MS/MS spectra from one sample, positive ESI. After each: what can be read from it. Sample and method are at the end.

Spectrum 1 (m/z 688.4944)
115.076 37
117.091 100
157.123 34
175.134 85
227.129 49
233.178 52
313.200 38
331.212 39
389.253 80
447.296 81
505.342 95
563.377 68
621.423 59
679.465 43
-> No confident match or formula. Elutes at 9.0 min.

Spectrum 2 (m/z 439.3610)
95.088 4 C7H11+
109.101 5 C8H13+
121.101 5 C9H13+
123.118 4 C9H15+
135.118 5 C10H15+
137.133 5 C10H17+
149.096 5 C10H13O+
149.134 4 C11H17+
175.150 5 C13H19+
233.157 7 C15H21O2+
233.192 6 C16H25O+
287.240 7 C20H31O+
301.220 4 C20H29O2+
439.361 100 C30H47O2+ precursor
-> Ion C30H47O2+, likely [M+H]+ of C30H46O2; structure open. This scan alone may not settle the call. Estimated probability 0.88. Elutes at 9.1 min.
Chance of each structure for C30H46O2 [M+H]+: CC1(CO)CCC2(C)CCC3(C)C(=CC(=O)C4C5(C)CC=CC(C)(C)C5CCC43C)C2C1, p=0.06; CC1CCC2(C)CCC3(C)C(=CC(=O)C4C5(C)CCC(=O)C(C)(C)C5CCC43C)C2C1C, p=0.05; Olean-12-ene-3,11-dione, CC1(C)CCC2(C)CCC3(C)C(=CC(=O)C4C5(C)CCC(=O)C(C)(C)C5CCC43C)C2C1, p=0.05; something else, p=0.84

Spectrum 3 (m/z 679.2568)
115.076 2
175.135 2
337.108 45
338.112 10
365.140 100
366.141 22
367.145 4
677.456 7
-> Candidate ion formulas, none certain: C40H39O10+ 0.22. Elutes at 9.1 min.

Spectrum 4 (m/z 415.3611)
81.070 5 C6H9+
95.086 9 C7H11+
109.100 5 C8H13+
135.118 6 C10H15+
145.102 9 C11H13+
147.117 5 C11H15+
159.118 9 C12H15+
175.113 16 C12H15O+
201.130 5 C14H17O+
215.146 5 C15H19O+
379.338 10 C28H43+
397.351 17 C28H45O+
398.357 6
415.360 100 C28H47O2+ precursor
-> Ion C28H47O2+, likely [M+H]+ of C28H46O2; structure open. This scan alone may not settle the call. Estimated probability 0.77. Elutes at 9.2 min.
Chance of each structure for C28H46O2 [M+H]+: CC(C)C(C)CCC(C)C1CCC2C3C(C=O)=C4CC(O)CCC4(C)C3CCC12C, p=0.16; CCC(CCCC1CCC2C3C(=O)C=C4CC(O)CCC4(C)C3CCC12C)C(C)C, p=0.09; CC(CCCC(C)(C)C)C1CCC2C3C(=O)C=C4CC(O)CCC4(C)C3CCC12C, p=0.07; 7-Ketocampesterol, CC(C)C(C)CCC(C)C1CCC2C3C(=O)C=C4CC(O)CCC4(C)C3CCC12C, p=0.06; C=C1C(O)CC(=CC=C2CCCC3(C)C2CCC3C(C)CCCC(C)(C)C)CC1O, p=0.04; something else, p=0.58

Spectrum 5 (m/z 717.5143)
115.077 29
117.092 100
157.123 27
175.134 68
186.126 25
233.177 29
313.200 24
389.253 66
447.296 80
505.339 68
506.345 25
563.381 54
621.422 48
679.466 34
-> Candidate ion formulas, none certain: C46H69O6+ 0.17. Elutes at 9.2 min.

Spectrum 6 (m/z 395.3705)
81.071 24 C6H9+
95.087 28 C7H11+
105.071 29 C8H9+
107.086 21 C8H11+
109.102 25 C8H13+
131.086 30 C10H11+
133.102 51 C10H13+
145.102 100 C11H13+
147.118 54 C11H15+
157.103 25 C12H13+
159.118 97 C12H15+
173.134 28 C13H17+
199.150 21 C15H19+
395.371 71 C29H47+ precursor
-> Tentative composition C29H47+. Class: Steroids and steroid derivatives. Estimated probability 0.88. Elutes at 9.3 min.
Chance of each structure: Ikshusterol, CCC(CCC(C)C1CCC2C3C(O)C=C4CC(O)CCC4(C)C3CCC12C)C(C)C as [M+H-2H2O]+, p=0.19; Stigmast-4-ene-3,6-diol, CCC(CCC(C)C1CCC2C3CC(O)C4=CC(O)CCC4(C)C3CCC12C)C(C)C as [M+H-2H2O]+, p=0.04; CCC(CCC(C)C1CCC2C3C=CC4=CC=CCC4(C)C3CCC12C)C(C)C as [M+H]+, p=0.04; something else, p=0.73

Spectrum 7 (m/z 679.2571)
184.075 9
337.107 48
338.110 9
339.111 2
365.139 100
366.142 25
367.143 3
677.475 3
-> Candidate ion formulas, none certain: C40H39O10+ 0.13. Elutes at 9.3 min.

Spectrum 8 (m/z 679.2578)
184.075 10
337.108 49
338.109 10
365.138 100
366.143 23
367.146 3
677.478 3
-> Candidate ion formulas, none certain: C40H39O10+ 0.19. Elutes at 9.3 min.

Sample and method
Sample origin: Homo sapiens
MS platform: maXis
Preparation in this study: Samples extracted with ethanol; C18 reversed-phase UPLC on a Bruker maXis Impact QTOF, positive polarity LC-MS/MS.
Material: oral cavity swab
Clinical group: healthy late preterm infant
Method: C18 RP-UPLC maXis Impact positive mode
Tags: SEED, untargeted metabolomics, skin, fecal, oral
